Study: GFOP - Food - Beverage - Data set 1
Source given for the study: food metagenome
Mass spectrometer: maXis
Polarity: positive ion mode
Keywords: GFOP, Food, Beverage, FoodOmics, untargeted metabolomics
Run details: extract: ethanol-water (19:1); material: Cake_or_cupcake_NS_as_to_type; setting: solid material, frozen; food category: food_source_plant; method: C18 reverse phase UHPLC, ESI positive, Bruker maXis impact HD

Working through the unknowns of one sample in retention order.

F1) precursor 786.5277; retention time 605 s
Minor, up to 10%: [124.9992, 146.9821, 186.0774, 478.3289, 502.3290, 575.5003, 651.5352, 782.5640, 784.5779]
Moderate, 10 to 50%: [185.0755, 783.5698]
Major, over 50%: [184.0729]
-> Ion formula probably C42H77NO10P+. Likely class: Glycerophospholipids.
Peak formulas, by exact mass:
502.3290: C26H49NO6P+
478.3289: C24H49NO6P+

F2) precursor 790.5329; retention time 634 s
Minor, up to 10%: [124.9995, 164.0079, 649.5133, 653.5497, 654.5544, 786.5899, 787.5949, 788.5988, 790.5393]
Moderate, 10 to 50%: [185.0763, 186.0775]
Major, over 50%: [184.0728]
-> Ion formula probably C45H77NO8P+.
Peak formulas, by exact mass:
790.5393: C45H77NO8P+ precursor
653.5497: C43H73O4+

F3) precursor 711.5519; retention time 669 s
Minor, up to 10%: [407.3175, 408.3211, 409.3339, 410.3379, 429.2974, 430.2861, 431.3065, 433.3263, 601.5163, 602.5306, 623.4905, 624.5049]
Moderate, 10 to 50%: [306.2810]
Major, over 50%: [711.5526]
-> Ion formula probably C43H76NaO6+. Another ion of the same compound would help confirm this.
